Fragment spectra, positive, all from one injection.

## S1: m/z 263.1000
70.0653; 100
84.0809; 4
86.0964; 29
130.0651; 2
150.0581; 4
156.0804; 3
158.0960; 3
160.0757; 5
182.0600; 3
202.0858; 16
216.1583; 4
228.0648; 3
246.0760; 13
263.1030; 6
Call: C13H15N2O4+; most likely C13H14N2O4 as [M+H]+. No structure assigned. Estimated probability 0.72. tR 71 s.
Assigned peaks: 70.0653 C4H8N+; 84.0809 C5H10N+; 160.0757 C10H10NO+; 202.0858 C12H12NO2+ (CH3NO2 lost); 246.0760 C13H12NO4+ (NH3 lost); 263.1030 C13H15N2O4+ (precursor)

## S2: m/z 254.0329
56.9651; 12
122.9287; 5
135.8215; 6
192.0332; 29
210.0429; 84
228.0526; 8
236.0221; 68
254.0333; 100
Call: Probably not a sample metabolite as such: calcium adduct ion, CaC9H12NO5+. Estimated probability 0.61. tR 93 s.

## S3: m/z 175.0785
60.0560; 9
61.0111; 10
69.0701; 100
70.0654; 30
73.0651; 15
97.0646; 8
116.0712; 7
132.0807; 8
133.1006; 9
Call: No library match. Formula: undetermined. Small ions: 97.0646 C6H9O+, 73.0651 C4H9O+, 69.0701 C5H9+. tR 111 s.

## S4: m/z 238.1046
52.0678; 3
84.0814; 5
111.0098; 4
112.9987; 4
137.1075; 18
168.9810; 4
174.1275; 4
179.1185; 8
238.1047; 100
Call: Composition C10H17NNaO4+; not identified further. This ion alone may not settle the call. tR 74 s.

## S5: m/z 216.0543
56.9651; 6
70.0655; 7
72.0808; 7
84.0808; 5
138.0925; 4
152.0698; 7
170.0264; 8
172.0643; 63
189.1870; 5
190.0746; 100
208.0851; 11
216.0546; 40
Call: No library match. Formula: undetermined. Mass differences fit CO2 to 172.0643. Small ions: 84.0808 C5H10N+, 72.0808 C4H10N+, 70.0655 C4H8N+. tR 60 s.

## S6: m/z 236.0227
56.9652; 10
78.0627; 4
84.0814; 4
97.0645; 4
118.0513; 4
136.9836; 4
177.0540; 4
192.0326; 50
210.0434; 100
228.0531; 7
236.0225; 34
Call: Probably not a sample metabolite as such: calcium adduct ion, CaC9H10NO4+. Estimated probability 0.58. tR 88 s.

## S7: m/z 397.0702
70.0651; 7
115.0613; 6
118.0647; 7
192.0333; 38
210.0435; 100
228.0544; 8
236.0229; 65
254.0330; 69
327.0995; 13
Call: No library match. Formula: undetermined. Small ions: 118.0647 C8H8N+, 70.0651 C4H8N+. tR 90 s.

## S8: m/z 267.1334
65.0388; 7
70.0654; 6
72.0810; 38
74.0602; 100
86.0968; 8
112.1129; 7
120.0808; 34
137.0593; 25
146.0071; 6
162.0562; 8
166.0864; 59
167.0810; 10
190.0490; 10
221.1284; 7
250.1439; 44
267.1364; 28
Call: Likely H-Thr-Phe-OH, CC(O)C(N)C(=O)NC(Cc1ccccc1)C(=O)O or a close isomer (C13H18N2O4, [M+H]+). Class: Carboxylic acids and derivatives. Estimated probability 0.80. tR 62 s.
Chance of each structure for C13H18N2O4 [M+H]+: H-Thr-Phe-OH, CC(O)C(N)C(=O)NC(Cc1ccccc1)C(=O)O (80%); none of these (20%)
Assigned peaks: 65.0388 C5H5+; 70.0654 C4H8N+; 72.0810 C4H10N+; 74.0602 C3H8NO+; 86.0968 C5H12N+; 112.1129 C7H14N+; 120.0808 C8H10N+; 137.0593 C8H9O2+; 166.0864 C9H12NO2+; 167.0810 C8H11N2O2+; 190.0490 C10H8NO3+ (C3H11NO lost); 221.1284 C12H17N2O2+ (CH2O2 lost); 267.1364 C13H19N2O4+ (precursor)

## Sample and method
Source: Mus musculus
Mass spectrometer: Q Exactive
Sample metadata: method: C18 reverse phase, positive mode, Q Exactive; latitude and longitude as deposited: 42.06 N, 87.67 W; sleep: ad libitum; extract: methanol-water (1:1); time: pre sleep deprivation; strain: C57BL/6N; material: stool; treatment: MV
Project: ONR Primary - Stool
